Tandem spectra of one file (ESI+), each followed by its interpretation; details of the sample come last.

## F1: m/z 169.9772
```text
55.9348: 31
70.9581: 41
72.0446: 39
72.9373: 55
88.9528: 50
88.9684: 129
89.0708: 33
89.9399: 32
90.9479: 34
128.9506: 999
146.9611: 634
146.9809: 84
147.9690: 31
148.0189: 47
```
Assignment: Likely inorganic or metal-containing ion. (p = 0.80). Retention time: 3.1 min.

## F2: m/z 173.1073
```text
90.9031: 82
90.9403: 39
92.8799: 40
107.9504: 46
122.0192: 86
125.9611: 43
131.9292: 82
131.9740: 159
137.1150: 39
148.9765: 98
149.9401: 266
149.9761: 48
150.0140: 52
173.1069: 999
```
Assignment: Likely inorganic or metal-containing ion. (p = 0.80). Retention time: 3.2 min.

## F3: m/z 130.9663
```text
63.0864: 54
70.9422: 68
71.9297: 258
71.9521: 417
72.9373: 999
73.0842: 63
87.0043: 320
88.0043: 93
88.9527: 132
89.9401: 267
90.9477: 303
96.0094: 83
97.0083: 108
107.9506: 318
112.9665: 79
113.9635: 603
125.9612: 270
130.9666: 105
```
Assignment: Likely inorganic or metal-containing ion. (p = 0.80). Retention time: 3.3 min.

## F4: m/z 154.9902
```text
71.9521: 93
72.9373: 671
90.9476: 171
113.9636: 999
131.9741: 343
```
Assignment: Likely inorganic or metal-containing ion. (p = 0.80). Retention time: 3.5 min.

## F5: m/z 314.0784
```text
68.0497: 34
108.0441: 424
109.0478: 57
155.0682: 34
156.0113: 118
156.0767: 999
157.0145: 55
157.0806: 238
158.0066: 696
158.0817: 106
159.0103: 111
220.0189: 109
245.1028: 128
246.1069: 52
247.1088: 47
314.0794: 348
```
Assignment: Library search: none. Formula: undetermined. Retention time: 3.6 min.

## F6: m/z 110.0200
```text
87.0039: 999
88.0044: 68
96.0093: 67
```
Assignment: Likely magnesium adduct ion: MgC2H4N3O+. This scan alone may not settle the call. (p = 0.90). Retention time: 3.7 min.

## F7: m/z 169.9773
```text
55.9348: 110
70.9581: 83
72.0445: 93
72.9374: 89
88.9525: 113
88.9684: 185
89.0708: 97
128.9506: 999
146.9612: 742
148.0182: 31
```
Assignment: Likely inorganic or metal-containing ion. (p = 0.80). Retention time: 3.7 min.

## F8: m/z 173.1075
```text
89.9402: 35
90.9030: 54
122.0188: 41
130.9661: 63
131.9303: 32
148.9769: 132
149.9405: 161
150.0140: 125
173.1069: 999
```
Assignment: Likely inorganic or metal-containing ion. This scan alone may not settle the call. (p = 0.78). Retention time: 3.7 min.

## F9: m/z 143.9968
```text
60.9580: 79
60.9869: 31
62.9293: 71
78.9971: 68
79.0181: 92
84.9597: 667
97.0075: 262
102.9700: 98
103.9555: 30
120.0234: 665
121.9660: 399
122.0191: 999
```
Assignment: Likely inorganic or metal-containing ion. This scan alone may not settle the call. (p = 0.78). Retention time: 3.8 min.

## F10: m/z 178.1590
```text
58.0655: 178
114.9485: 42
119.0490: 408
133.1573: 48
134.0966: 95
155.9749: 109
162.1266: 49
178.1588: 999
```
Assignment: Ion formula probably C12H20N+. This scan alone may not settle the call. Retention time: 3.8 min.

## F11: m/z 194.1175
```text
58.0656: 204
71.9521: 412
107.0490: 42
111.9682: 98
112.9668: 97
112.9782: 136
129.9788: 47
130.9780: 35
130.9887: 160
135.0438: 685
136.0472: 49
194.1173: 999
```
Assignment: Ion C11H16NO2+, likely [M]+ of C11H16NO2; structure open. Retention time: 3.8 min.

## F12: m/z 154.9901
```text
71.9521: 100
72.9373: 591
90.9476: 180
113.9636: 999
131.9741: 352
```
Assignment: Likely inorganic or metal-containing ion. (p = 0.80). Retention time: 3.8 min.

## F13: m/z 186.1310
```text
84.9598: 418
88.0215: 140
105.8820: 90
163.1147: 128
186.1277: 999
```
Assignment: Ion formula probably C10H20NS+. This scan alone may not settle the call. Retention time: 3.9 min.

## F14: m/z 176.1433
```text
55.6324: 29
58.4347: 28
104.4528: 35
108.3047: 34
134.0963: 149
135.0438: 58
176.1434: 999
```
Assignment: Composition C12H18N+; not identified further. Retention time: 4.0 min.

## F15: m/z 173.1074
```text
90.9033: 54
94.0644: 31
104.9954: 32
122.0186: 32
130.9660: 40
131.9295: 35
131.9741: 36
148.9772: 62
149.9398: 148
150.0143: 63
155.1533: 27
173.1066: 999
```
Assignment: Composition C11H13N2+; not identified further. This scan alone may not settle the call. Retention time: 4.1 min.

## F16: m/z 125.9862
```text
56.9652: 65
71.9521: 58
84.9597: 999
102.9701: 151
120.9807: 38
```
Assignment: Likely calcium adduct ion: CaC3H4NO2+. (p = 0.65). Retention time: 4.1 min.

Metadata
Instrument: Q Exactive
Sample: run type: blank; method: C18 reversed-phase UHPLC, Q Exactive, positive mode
Title: SEED - Rat Cecum
